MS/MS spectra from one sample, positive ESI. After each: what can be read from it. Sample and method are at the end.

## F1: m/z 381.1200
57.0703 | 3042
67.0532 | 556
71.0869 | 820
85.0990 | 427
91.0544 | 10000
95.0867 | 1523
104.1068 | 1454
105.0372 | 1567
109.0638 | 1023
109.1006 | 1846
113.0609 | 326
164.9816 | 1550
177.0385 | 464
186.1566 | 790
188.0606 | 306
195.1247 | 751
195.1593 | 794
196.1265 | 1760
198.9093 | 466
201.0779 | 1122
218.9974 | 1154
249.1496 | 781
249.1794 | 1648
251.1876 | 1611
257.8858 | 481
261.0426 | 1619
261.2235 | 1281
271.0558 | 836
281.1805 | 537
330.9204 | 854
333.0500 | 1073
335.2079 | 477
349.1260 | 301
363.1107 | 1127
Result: Losses from the precursor: H2O to 363.1107. Tentative formulas, best first: C12H22N4O8P+ (score 0.08, explains 73%). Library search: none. Retention time: 15.8 min.

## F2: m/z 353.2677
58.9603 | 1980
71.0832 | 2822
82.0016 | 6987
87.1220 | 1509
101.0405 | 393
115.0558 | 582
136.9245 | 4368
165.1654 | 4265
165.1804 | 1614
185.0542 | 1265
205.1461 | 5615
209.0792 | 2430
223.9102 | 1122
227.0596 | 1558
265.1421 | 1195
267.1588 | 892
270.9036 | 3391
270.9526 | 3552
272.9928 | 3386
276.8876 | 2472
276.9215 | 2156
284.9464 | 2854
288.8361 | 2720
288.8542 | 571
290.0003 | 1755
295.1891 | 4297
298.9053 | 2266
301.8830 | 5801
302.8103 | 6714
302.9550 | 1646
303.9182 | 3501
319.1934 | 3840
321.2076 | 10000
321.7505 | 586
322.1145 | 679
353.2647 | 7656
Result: Formula: undetermined. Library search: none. Retention time: 18.0 min.

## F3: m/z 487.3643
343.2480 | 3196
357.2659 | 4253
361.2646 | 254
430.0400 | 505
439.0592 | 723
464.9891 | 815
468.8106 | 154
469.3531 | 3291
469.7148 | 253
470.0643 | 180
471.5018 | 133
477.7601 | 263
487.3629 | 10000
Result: Losses from the precursor: H2O to 469.3531. Tentative formulas, best first: C27H51O7+ (score 0.87, explains 46%). If right, neutral C27H50O7, [M+H]+. If C27H51O7+: fragment formulas: 469.3531 C27H49O6+, 357.2659 C20H37O5+, 343.2480 C19H35O5+. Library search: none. Retention time: 16.6 min.

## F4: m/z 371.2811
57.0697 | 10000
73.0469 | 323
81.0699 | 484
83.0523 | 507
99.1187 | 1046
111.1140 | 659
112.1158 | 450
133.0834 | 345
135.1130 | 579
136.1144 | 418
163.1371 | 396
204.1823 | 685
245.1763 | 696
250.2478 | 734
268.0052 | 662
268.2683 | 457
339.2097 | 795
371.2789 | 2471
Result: Ion formula probably C21H39O5+. Estimated probability 0.57. Retention time: 17.4 min.
Peaks:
371.2789 C21H39O5+ precursor
245.1763 C13H25O4+
81.0699 C6H9+
57.0697 C4H9+

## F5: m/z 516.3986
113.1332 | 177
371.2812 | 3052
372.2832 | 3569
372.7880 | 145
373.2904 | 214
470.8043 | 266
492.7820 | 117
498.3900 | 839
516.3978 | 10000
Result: Losses from the precursor: H2O to 498.3900. Tentative formulas, best first: C32H55NO2P+ (score 0.17, explains 71%). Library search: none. Retention time: 17.4 min.

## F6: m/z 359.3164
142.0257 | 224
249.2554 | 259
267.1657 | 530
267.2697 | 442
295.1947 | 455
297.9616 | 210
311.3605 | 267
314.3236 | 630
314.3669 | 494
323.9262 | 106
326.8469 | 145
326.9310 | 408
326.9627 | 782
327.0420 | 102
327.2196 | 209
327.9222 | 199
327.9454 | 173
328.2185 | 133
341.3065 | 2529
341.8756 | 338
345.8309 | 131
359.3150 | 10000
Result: Tentatively the lipid MG 18:0 (C21H42O4, [M+H]+). Retention time: 18.0 min.

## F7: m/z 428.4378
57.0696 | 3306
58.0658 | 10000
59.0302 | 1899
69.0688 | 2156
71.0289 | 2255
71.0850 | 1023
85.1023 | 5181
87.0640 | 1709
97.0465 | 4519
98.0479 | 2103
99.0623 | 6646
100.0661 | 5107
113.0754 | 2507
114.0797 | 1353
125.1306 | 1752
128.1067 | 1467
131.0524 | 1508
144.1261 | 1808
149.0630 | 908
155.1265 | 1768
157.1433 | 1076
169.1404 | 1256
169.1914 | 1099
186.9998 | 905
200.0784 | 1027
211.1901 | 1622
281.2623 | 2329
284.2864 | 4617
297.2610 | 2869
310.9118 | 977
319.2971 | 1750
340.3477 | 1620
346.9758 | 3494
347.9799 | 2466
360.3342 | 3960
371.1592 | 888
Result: Formula: undetermined. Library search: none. Retention time: 16.9 min.

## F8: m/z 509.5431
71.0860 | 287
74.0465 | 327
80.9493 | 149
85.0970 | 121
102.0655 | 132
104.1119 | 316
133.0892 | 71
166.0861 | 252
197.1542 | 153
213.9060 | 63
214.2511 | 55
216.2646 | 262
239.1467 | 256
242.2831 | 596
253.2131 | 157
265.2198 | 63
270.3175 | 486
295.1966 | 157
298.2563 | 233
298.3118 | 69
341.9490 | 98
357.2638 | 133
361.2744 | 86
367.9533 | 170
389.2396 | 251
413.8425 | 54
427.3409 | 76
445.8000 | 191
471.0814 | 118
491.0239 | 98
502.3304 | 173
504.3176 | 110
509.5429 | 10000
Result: Formula: undetermined. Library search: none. Retention time: 16.6 min.

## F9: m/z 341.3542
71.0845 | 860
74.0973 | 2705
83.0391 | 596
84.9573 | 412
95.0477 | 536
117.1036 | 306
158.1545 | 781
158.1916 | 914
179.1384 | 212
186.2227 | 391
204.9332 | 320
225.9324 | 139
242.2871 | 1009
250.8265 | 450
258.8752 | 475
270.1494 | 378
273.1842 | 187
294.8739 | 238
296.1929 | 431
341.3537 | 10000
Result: Tentative formulas, best first: C21H45N2O+ (score 0.46, explains 47%). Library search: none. Retention time: 16.6 min.

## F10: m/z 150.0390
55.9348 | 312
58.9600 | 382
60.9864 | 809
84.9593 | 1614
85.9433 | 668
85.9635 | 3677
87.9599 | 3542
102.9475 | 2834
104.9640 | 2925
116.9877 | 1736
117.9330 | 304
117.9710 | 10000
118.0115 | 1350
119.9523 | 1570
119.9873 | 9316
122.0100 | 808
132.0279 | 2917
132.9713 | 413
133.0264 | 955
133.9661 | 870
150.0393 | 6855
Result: Losses from the precursor: H2O to 132.0279, CH4O to 118.0115. Formula: undetermined. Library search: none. Retention time: 18.4 min.

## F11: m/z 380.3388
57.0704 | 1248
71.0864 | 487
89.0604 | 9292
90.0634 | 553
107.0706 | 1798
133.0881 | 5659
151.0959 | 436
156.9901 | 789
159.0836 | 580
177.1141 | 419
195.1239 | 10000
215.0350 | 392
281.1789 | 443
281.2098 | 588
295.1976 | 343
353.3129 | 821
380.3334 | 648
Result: [M+NH4]+ of C20H42O5; a weak lead is 3,6,9,12-Tetraoxatetracosan-1-ol, CCCCCCCCCCCCOCCOCCOCCOCCO or something close to it. Class: Organooxygen compounds. Estimated probability 0.68. Retention time: 17.3 min.
Candidates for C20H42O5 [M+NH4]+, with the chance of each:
3,6,9,12-Tetraoxatetracosan-1-ol, CCCCCCCCCCCCOCCOCCOCCOCCO 68%
2-[2-[2-(2-dodecan-2-yloxyethoxy)ethoxy]ethoxy]ethanol, CCCCCCCCCCC(C)OCCOCCOCCOCCO 9%
2-[2-[2-(2-dodecan-3-yloxyethoxy)ethoxy]ethoxy]ethanol, CCCCCCCCCC(CC)OCCOCCOCCOCCO 6%
something else 17%
Peaks:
195.1239 C8H19O5+
151.0959 C6H15O4+
107.0706 C4H11O3+
71.0864 C5H11+
57.0704 C4H9+

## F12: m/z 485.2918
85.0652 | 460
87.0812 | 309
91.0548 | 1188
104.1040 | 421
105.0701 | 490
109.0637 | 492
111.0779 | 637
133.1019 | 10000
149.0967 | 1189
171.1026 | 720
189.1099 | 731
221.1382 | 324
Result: Likely CCCc1ccc(C2OC(C(O)CO)C3OC(c4ccc(CCC)cc4)OC(CCC)C3O2)cc1 (C29H40O6, [M+H]+). Class: Benzene and substituted derivatives. Estimated probability 0.73. Retention time: 17.1 min.
Candidates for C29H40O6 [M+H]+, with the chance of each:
CCCc1ccc(C2OC(C(O)CO)C3OC(c4ccc(CCC)cc4)OC(CCC)C3O2)cc1 73%
something else 27%
Peaks:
171.1026 C9H15O3+
149.0967 C10H13O+
133.1019 C10H13+
105.0701 C8H9+
91.0548 C7H7+ benzyl/tropylium
85.0652 C5H9O+

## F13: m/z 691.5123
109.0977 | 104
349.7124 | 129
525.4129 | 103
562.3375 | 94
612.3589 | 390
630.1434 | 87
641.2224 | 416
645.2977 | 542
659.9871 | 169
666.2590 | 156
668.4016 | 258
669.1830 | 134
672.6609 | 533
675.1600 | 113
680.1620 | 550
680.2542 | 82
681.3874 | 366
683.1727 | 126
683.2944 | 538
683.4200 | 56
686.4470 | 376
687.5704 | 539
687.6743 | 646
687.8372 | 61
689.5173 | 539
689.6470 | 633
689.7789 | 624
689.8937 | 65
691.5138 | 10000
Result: Ion formula probably C39H72NaO8+. Another ion of the same compound would help confirm this. Retention time: 17.9 min.

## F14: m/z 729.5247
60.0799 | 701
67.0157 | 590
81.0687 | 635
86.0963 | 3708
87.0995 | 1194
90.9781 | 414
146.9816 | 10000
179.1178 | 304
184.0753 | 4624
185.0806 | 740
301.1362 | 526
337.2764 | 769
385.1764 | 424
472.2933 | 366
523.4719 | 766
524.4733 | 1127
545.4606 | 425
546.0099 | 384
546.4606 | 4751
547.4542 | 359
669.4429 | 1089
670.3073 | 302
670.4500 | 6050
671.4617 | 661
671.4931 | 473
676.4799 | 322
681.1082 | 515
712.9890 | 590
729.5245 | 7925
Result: Ion formula probably C38H76NNaO8P+. What was isolated is the M+1 isotope of that ion. Estimated probability 0.54. Retention time: 16.6 min.

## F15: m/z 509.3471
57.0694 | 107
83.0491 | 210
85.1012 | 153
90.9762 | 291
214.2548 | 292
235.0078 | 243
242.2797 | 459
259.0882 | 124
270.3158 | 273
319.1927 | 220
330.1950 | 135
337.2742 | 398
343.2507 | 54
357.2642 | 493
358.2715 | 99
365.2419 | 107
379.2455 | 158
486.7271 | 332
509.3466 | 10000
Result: Formula: undetermined. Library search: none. Retention time: 16.6 min.

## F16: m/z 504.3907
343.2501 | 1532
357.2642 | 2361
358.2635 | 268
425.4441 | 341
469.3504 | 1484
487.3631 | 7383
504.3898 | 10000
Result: Losses from the precursor: NH3 to 487.3631, H2O + NH3 to 469.3504. Tentative formulas, best first: C27H54NO7+ (score 0.87, explains 61%). If right, neutral C27H50O7, [M+NH4]+. If C27H54NO7+: fragment formulas: 487.3631 C27H51O7+, 469.3504 C27H49O6+, 357.2642 C20H37O5+, 343.2501 C19H35O5+. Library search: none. Retention time: 16.7 min.

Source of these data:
Species: Mus musculus
MS platform: 6545 Q-TOF LC/MS
Sample: health: ARDS model; latitude and longitude as deposited: 40.00 N, 83.02 W; treatment: LPS ARDS plus IL10 engineered EVs; extract: chloroform-methanol-water (1:3:1); material: bronchoalveolar lavage fluid
Dataset: Metadata upload MSV000089900 -GNPS - Untargeted metabolomics of mice BALF (treatment of ARDS with engineered EVs) (POSITIVE mode)
